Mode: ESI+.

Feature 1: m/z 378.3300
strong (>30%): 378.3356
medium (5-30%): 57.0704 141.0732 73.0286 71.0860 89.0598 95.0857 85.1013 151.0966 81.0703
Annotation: Fragments with one fitting formula: 95.0857 C7H11+, 89.0598 C4H9O2+, 85.1013 C6H13+, 81.0703 C6H9+, 73.0286 C3H5O2+, 71.0860 C5H11+, 57.0704 C4H9+. No confident formula. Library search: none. It comes off at 338 s.

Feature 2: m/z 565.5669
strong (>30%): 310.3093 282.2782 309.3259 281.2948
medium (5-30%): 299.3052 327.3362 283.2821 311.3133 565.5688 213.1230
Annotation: [M+H]+ of C36H72N2O2; probably N-[2-(hexadecanoylamino)ethyl]octadecanamide, CCCCCCCCCCCCCCCCCC(=O)NCCNC(=O)CCCCCCCCCCCCCCC or a near isomer. Estimated probability 0.72. It comes off at 338 s.
Ranked candidates for C36H72N2O2 [M+H]+: 0.72 N-[2-(hexadecanoylamino)ethyl]octadecanamide, CCCCCCCCCCCCCCCCCC(=O)NCCNC(=O)CCCCCCCCCCCCCCC | 0.28 other
Annotated peaks: m/z 281.2948 C18H37N2+ | m/z 282.2782 C18H36NO+ | m/z 299.3052 C18H39N2O+ | m/z 309.3259 C20H41N2+ | m/z 310.3093 C20H40NO+ | m/z 327.3362 C20H43N2O+ | m/z 565.5688 C36H73N2O2+ precursor

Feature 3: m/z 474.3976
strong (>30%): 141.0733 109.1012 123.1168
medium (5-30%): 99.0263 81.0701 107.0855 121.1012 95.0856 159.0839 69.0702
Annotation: Best ion formula, uncertain: C30H52NO3+. This scan alone may not settle the call. Estimated probability 0.59. It comes off at 338 s.
Ranked candidates for C30H48O3 [M+NH4]+: 0.10 Bryonolic acid, CC1(C(=O)O)CCC2(C)CCC3(C)C4=C(CCC3(C)C2C1)C1(C)CCC(O)C(C)(C)C1CC4 | 0.04 Trametenolic acid, CC(C)=CCCC(C(=O)O)C1CCC2(C)C3=C(CCC12C)C1(C)CCC(O)C(C)(C)C1CC3 | 0.86 other
Annotated peaks: m/z 69.0702 C5H9+ | m/z 81.0701 C6H9+ | m/z 95.0856 C7H11+ | m/z 107.0855 C8H11+ | m/z 109.1012 C8H13+ | m/z 123.1168 C9H15+

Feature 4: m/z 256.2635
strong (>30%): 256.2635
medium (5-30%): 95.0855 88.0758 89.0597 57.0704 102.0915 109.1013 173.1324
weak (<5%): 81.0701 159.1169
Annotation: Tentatively Palmitamide, CCCCCCCCCCCCCCCC(N)=O or a related isomer (C16H33NO, [M+H]+). Estimated probability 0.57. It comes off at 339 s.
Ranked candidates for C16H33NO [M+H]+: 0.57 Palmitamide, CCCCCCCCCCCCCCCC(N)=O | 0.43 other
Annotated peaks: m/z 57.0704 C4H9+ | m/z 81.0701 C6H9+ | m/z 88.0758 C4H10NO+ | m/z 95.0855 C7H11+ | m/z 102.0915 C5H12NO+ | m/z 109.1013 C8H13+ | m/z 256.2635 C16H34NO+ precursor

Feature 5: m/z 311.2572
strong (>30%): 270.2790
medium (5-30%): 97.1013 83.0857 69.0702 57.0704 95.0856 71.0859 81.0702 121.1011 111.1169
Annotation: Ion formula C19H35O3+; adduct and structure open. Estimated probability 1.00. It comes off at 339 s.
Annotated peaks: m/z 57.0704 C4H9+ | m/z 69.0702 C5H9+ | m/z 71.0859 C5H11+ | m/z 81.0702 C6H9+ | m/z 83.0857 C6H11+ | m/z 95.0856 C7H11+ | m/z 97.1013 C7H13+ | m/z 111.1169 C8H15+

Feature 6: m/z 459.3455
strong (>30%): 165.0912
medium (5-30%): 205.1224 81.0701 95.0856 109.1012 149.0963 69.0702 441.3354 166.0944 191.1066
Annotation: Ion C29H47O4+, likely [M+H]+ of C29H46O4; structure open. Estimated probability 0.72. It comes off at 339 s.
Ranked candidates for C29H46O4 [M+H]+: 0.14 CC(=CCCC(C)CCCC(C)CCCC1(C)CCc2c(C)c(O)c(C)c(C)c2O1)C(=O)O (in silico) | 0.10 Cc1c(C)c2c(c(C=O)c1O)CCC(C)(C(=O)CCC(C)CCCC(C)CCCC(C)C)O2 | 0.76 other
Annotated peaks: m/z 69.0702 C5H9+ | m/z 81.0701 C6H9+ | m/z 95.0856 C7H11+ | m/z 109.1012 C8H13+ | m/z 149.0963 C10H13O+ | m/z 165.0912 C10H13O2+ | m/z 191.1066 C12H15O2+ | m/z 205.1224 C13H17O2+ | m/z 441.3354 C29H45O3+ (H2O lost)

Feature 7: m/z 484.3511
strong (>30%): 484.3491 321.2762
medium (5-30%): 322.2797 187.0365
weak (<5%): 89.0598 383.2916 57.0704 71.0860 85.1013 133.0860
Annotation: Fragments with one fitting formula: 89.0598 C4H9O2+, 85.1013 C6H13+, 71.0860 C5H11+, 57.0704 C4H9+. No confident formula. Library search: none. It comes off at 339 s.

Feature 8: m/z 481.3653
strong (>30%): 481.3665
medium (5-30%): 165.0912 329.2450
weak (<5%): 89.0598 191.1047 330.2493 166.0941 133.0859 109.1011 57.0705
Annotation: Ion C30H50NaO3+, likely [M+Na]+ of C30H50O3; structure open. Estimated probability 0.71. It comes off at 340 s.
Annotated peaks: m/z 57.0705 C4H9+ | m/z 109.1011 C8H13+ | m/z 165.0912 C10H13O2+ | m/z 191.1047 C10H16NaO2+ | m/z 329.2450 C20H34NaO2+ | m/z 481.3665 C30H50NaO3+ precursor

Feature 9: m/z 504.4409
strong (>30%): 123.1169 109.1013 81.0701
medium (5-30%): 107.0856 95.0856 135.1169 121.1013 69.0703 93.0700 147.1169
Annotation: Ion C32H58NO3+, likely [M+NH4]+ of C32H54O3; structure open. Estimated probability 0.81. It comes off at 340 s.
Annotated peaks: m/z 69.0703 C5H9+ | m/z 81.0701 C6H9+ | m/z 93.0700 C7H9+ | m/z 95.0856 C7H11+ | m/z 107.0856 C8H11+ | m/z 109.1013 C8H13+ | m/z 123.1169 C9H15+ | m/z 135.1169 C10H15+ | m/z 147.1169 C11H15+

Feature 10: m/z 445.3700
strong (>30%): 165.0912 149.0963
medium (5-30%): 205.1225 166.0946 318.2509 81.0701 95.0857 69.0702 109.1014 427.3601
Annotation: Ion C29H49O3+, likely [M+H]+ of C29H48O3; structure open. Estimated probability 0.78. It comes off at 340 s.
Ranked candidates for C29H48O3 [M+H]+: 0.06 Cc1c(C)c2c(c(C)c1O)CC(=O)C(C)(CCCC(C)CCCC(C)CCCC(C)C)O2 | 0.03 Cc1c(C)c2c(c(C)c1O)CCC(C)(CCCC(C)CCCC(C)CCCC(C)C=O)O2 (in silico) | 0.03 Cc1c(C)c2c(c(C)c1O)CCC(C)(C(=O)CCC(C)CCCC(C)CCCC(C)C)O2 (in silico) | 0.88 other
Annotated peaks: m/z 69.0702 C5H9+ | m/z 81.0701 C6H9+ | m/z 95.0857 C7H11+ | m/z 109.1014 C8H13+ | m/z 149.0963 C10H13O+ | m/z 165.0912 C10H13O2+ | m/z 205.1225 C13H17O2+ | m/z 427.3601 C29H47O2+ (H2O lost)

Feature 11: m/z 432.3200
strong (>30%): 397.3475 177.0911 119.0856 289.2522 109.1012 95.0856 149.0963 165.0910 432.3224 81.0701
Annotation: Best ion formula, uncertain: C27H43O4+. What was isolated is the M+1 isotope of that ion. Estimated probability 0.79. It comes off at 340 s.

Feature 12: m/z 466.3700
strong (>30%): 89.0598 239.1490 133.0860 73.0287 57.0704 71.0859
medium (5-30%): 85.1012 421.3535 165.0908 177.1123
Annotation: Best ion formula, uncertain: C24H52NO7+. This scan alone may not settle the call. Estimated probability 0.72. It comes off at 341 s.
Ranked candidates for C24H48O7 [M+NH4]+: 0.04 CCCCCCCCCCCCCC(=O)OCCOCCOCCOCCOCCO | 0.04 CCCCCCCCCCCCCOCCOCCOCCOCCOCCOC=O (in silico) | 0.03 CCCCCCCCCCCCOCCOCCOCCOCCOCCOC(C)=O | 0.89 other
Annotated peaks: m/z 57.0704 C4H9+ | m/z 71.0859 C5H11+ | m/z 73.0287 C3H5O2+ | m/z 85.1012 C6H13+ | m/z 165.0908 C10H13O2+ | m/z 239.1490 C10H23O6+ | m/z 421.3535 C23H49O6+ (CH3NO lost)

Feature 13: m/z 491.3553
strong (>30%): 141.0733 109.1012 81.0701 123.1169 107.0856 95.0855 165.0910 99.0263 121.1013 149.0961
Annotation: Fragments with one fitting formula: 123.1169 C9H15+, 109.1012 C8H13+, 107.0856 C8H11+, 95.0855 C7H11+, 81.0701 C6H9+. Ranked ion formulas (unconfirmed): C30H51O3S+ 0.26. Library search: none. It comes off at 341 s.

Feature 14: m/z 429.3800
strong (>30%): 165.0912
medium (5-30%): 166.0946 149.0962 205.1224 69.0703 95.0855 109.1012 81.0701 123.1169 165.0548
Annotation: Fragments with one fitting formula: 123.1169 C9H15+, 109.1012 C8H13+, 95.0855 C7H11+, 81.0701 C6H9+, 69.0703 C5H9+. Ranked ion formulas (unconfirmed): C23H49N4O3+ 0.23. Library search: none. It comes off at 341 s.

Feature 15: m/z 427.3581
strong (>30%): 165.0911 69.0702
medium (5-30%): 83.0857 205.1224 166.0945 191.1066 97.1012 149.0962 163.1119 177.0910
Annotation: Ion C29H47O2+, likely [M+H]+ of C29H46O2; structure open. Estimated probability 0.84. It comes off at 342 s.
Ranked candidates for C29H46O2 [M+H]+: 0.49 CC(C)=CCCC(C)=CCCC(C)CCCC1(C)CCc2c(C)c(O)c(C)c(C)c2O1 | 0.51 other
Annotated peaks: m/z 69.0702 C5H9+ | m/z 83.0857 C6H11+ | m/z 97.1012 C7H13+ | m/z 149.0962 C10H13O+ | m/z 163.1119 C11H15O+ | m/z 165.0911 C10H13O2+ | m/z 177.0910 C11H13O2+ | m/z 191.1066 C12H15O2+ | m/z 205.1224 C13H17O2+

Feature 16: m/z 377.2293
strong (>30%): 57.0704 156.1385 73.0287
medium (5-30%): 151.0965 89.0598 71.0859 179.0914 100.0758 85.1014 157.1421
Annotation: Fragments with one fitting formula: 89.0598 C4H9O2+, 85.1014 C6H13+, 73.0287 C3H5O2+, 71.0859 C5H11+, 57.0704 C4H9+. Ranked ion formulas (unconfirmed): C17H33N2O7+ 0.24. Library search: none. It comes off at 342 s.

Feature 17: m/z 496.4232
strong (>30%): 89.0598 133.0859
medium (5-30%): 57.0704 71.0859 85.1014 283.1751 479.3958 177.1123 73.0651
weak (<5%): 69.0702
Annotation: Tentatively 3,6,9,12,15,18-Hexaoxadotriacontan-1-ol, CCCCCCCCCCCCCCOCCOCCOCCOCCOCCOCCO or a related isomer (C26H54O7, [M+NH4]+). Estimated probability 0.58. It comes off at 343 s.
Ranked candidates for C26H54O7 [M+NH4]+: 0.58 3,6,9,12,15,18-Hexaoxadotriacontan-1-ol, CCCCCCCCCCCCCCOCCOCCOCCOCCOCCOCCO | 0.42 other
Annotated peaks: m/z 57.0704 C4H9+ | m/z 69.0702 C5H9+ | m/z 71.0859 C5H11+ | m/z 73.0651 C4H9O+ | m/z 85.1014 C6H13+ | m/z 283.1751 C12H27O7+ | m/z 479.3958 C26H55O7+ (NH3 lost)

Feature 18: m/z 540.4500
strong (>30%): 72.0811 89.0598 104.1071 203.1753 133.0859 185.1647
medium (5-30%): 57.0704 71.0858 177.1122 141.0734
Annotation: Best ion formula, uncertain: C28H62NO8+. This scan alone may not settle the call. Estimated probability 0.68. It comes off at 343 s.
Annotated peaks: m/z 57.0704 C4H9+ | m/z 71.0858 C5H11+

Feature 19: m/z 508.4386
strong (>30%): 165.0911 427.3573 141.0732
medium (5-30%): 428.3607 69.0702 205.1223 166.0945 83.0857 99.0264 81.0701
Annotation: Best ion formula, uncertain: C31H58NO4+. This scan alone may not settle the call. Estimated probability 0.79. It comes off at 343 s.
Annotated peaks: m/z 69.0702 C5H9+ | m/z 81.0701 C6H9+ | m/z 83.0857 C6H11+ | m/z 165.0911 C10H13O2+ | m/z 205.1223 C13H17O2+ | m/z 427.3573 C29H47O2+ (C2H11NO2 lost)

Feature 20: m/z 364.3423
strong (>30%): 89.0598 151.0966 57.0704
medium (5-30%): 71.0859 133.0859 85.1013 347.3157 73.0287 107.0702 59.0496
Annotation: [M+NH4]+ of C20H42O4; probably 2-[2-(2-tetradecoxyethoxy)ethoxy]ethanol, CCCCCCCCCCCCCCOCCOCCOCCO or a near isomer. Estimated probability 0.71. It comes off at 344 s.
Ranked candidates for C20H42O4 [M+NH4]+: 0.71 2-[2-(2-tetradecoxyethoxy)ethoxy]ethanol, CCCCCCCCCCCCCCOCCOCCOCCO | 0.29 other
Annotated peaks: m/z 57.0704 C4H9+ | m/z 59.0496 C3H7O+ | m/z 71.0859 C5H11+ | m/z 73.0287 C3H5O2+ | m/z 85.1013 C6H13+ | m/z 107.0702 C4H11O3+ | m/z 151.0966 C6H15O4+ | m/z 347.3157 C20H43O4+ (NH3 lost)

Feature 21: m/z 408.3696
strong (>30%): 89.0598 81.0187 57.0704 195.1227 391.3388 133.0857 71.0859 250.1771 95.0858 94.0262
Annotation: Best ion formula, uncertain: C22H50NO5+. Estimated probability 0.77. It comes off at 344 s.
Annotated peaks: m/z 57.0704 C4H9+ | m/z 71.0859 C5H11+ | m/z 81.0187 CH5O4+ | m/z 95.0858 C7H11+ | m/z 195.1227 C8H19O5+

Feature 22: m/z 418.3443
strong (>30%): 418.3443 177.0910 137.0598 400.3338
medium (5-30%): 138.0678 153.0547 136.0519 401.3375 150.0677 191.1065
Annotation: Precursor loses H2O to 400.3338. Ranked ion formulas (unconfirmed): C23H49NO3P+ 0.15. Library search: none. It comes off at 345 s.

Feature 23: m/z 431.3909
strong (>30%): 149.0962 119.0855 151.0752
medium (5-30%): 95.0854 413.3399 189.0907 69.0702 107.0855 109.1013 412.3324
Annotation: Ion C29H51O2+, likely [M+H]+ of C29H50O2; structure open. Estimated probability 0.71. It comes off at 346 s.
Ranked candidates for C29H50O2 [M+H]+: 0.45 alpha-Tocopherol, Cc1c(C)c2c(c(C)c1O)CCC(C)(CCCC(C)CCCC(C)CCCC(C)C)O2 | 0.06 Cc1c(C)c2c(c(C)c1O)CC(CCCC(C)CCCC(C)CCCC(C)C)C(C)O2 | 0.05 CC1=C(C)C(=O)C(CCC(C)CCCC(C)CCCC(C)CCCC(C)C)=C(C)C1=O | 0.03 Cc1c(C)c2c(c(C)c1O)C(C)C(C)(CCCC(C)CCCC(C)CCCC(C)C)O2 (in silico) | 0.41 other
Annotated peaks: m/z 69.0702 C5H9+ | m/z 95.0854 C7H11+ | m/z 107.0855 C8H11+ | m/z 109.1013 C8H13+ | m/z 119.0855 C9H11+ | m/z 149.0962 C10H13O+ | m/z 151.0752 C9H11O2+

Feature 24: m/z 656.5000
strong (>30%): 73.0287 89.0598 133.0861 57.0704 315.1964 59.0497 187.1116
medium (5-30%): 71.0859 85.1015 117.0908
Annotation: Fragments with one fitting formula: 89.0598 C4H9O2+, 85.1015 C6H13+, 73.0287 C3H5O2+, 71.0859 C5H11+, 59.0497 C3H7O+, 57.0704 C4H9+. No confident formula. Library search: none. It comes off at 346 s.

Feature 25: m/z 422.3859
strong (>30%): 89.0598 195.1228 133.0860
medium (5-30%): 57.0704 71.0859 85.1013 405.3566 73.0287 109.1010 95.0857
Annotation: Ion C23H52NO5+, likely [M+NH4]+ of C23H48O5; structure open. This scan alone may not settle the call. Estimated probability 0.72. It comes off at 349 s.
Ranked candidates for C23H48O5 [M+NH4]+: 0.34 2-[2-[2-(2-pentadecoxyethoxy)ethoxy]ethoxy]ethanol, CCCCCCCCCCCCCCCOCCOCCOCCOCCO | 0.66 other
Annotated peaks: m/z 57.0704 C4H9+ | m/z 71.0859 C5H11+ | m/z 73.0287 C3H5O2+ | m/z 85.1013 C6H13+ | m/z 95.0857 C7H11+ | m/z 109.1010 C8H13+ | m/z 195.1228 C8H19O5+ | m/z 405.3566 C23H49O5+ (NH3 lost)

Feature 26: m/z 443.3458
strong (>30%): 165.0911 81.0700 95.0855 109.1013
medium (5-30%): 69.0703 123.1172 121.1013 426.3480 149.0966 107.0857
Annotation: Ranked ion formulas (unconfirmed): C24H47N2O5+ 0.81. If right, neutral C24H46N2O5, [M+H]+. If C24H47N2O5+: peaks explained: 165.0911 C10H13O2+, 149.0966 C10H13O+, 123.1172 C9H15+, 109.1013 C8H13+, 107.0857 C8H11+, 95.0855 C7H11+, 81.0700 C6H9+, 69.0703 C5H9+. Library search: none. It comes off at 349 s.

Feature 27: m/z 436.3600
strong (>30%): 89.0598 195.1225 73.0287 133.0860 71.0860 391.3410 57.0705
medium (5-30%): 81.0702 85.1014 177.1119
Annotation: Ion C23H50NO6+, likely [M+NH4]+ of C23H46O6; structure open. Estimated probability 0.89. It comes off at 349 s.
Ranked candidates for C23H46O6 [M+NH4]+: 0.21 CCCCCCCCCCCCCCOCCOCCOCCOCCOC=O (in silico) | 0.79 other
Annotated peaks: m/z 57.0705 C4H9+ | m/z 71.0860 C5H11+ | m/z 73.0287 C3H5O2+ | m/z 81.0702 C6H9+ | m/z 85.1014 C6H13+ | m/z 195.1225 C8H19O5+ | m/z 391.3410 C22H47O5+ (CH3NO lost)

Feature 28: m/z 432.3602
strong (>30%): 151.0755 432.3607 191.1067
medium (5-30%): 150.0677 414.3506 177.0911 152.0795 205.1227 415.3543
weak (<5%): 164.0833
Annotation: Precursor loses H2O to 414.3506. Ranked ion formulas (unconfirmed): C26H46N3O2+ 0.51. If right, neutral C26H45N3O2, [M+H]+. If C26H46N3O2+: main product ions: 414.3506 C26H44N3O+, 205.1227 C13H17O2+, 191.1067 C12H15O2+, 177.0911 C11H13O2+, 151.0755 C9H11O2+. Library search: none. It comes off at 350 s.

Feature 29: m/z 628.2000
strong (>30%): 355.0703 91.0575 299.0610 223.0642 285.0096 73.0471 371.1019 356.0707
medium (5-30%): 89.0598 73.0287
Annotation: Reads as siloxane background ion. Estimated probability 0.95. It comes off at 350 s.

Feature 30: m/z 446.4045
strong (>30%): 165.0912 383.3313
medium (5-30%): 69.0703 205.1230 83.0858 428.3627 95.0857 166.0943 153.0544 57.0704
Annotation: Fragments with one fitting formula: 95.0857 C7H11+, 83.0858 C6H11+, 69.0703 C5H9+, 57.0704 C4H9+. No confident formula. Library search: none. It comes off at 351 s.

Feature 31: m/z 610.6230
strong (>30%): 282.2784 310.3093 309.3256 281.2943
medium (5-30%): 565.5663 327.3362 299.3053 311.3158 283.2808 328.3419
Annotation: Precursor loses C2H7N to 565.5663. Ranked ion formulas (unconfirmed): C38H80N3O2+ 0.17. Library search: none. It comes off at 352 s.

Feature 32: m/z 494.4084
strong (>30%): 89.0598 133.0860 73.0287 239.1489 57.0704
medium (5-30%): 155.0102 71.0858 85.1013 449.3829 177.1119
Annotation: Ion C26H56NO7+, likely [M+NH4]+ of C26H52O7; structure open. This scan alone may not settle the call. Estimated probability 0.76. It comes off at 352 s.
Ranked candidates for C26H52O7 [M+NH4]+: 0.07 CCCCCCCCCCCCCCCOCCOCCOCCOCCOCCOC=O (in silico) | 0.03 CCCCCCCCCCCCCCCC(=O)OCCOCCOCCOCCOCCO | 0.90 other
Annotated peaks: m/z 57.0704 C4H9+ | m/z 71.0858 C5H11+ | m/z 73.0287 C3H5O2+ | m/z 85.1013 C6H13+ | m/z 239.1489 C10H23O6+ | m/z 449.3829 C25H53O6+ (CH3NO lost)

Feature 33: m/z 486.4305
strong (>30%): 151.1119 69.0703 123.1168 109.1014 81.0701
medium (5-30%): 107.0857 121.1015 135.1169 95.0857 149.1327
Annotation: Best ion formula, uncertain: C32H56NO2+. Estimated probability 0.58. It comes off at 353 s.
Annotated peaks: m/z 69.0703 C5H9+ | m/z 81.0701 C6H9+ | m/z 95.0857 C7H11+ | m/z 107.0857 C8H11+ | m/z 109.1014 C8H13+ | m/z 123.1168 C9H15+ | m/z 135.1169 C10H15+ | m/z 149.1327 C11H17+ | m/z 151.1119 C10H15O+

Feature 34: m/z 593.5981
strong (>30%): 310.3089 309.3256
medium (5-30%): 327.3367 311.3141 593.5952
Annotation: [M+H]+ of C38H76N2O2; probably CCCCCCCCCCCCCCCCCC(=O)NCCNC(=O)CCCCCCCCCCCCCCCCC or a near isomer. Estimated probability 0.75. It comes off at 353 s.
Ranked candidates for C38H76N2O2 [M+H]+: 0.75 CCCCCCCCCCCCCCCCCC(=O)NCCNC(=O)CCCCCCCCCCCCCCCCC | 0.25 other
Annotated peaks: m/z 309.3256 C20H41N2+ | m/z 310.3089 C20H40NO+ | m/z 327.3367 C20H43N2O+ | m/z 593.5952 C38H77N2O2+ precursor

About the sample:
Species: Rattus norvegicus
MS platform: Q Exactive
Run details: material: feces
Data set: ONR RatStudy
Keywords: Sleep Deprivation
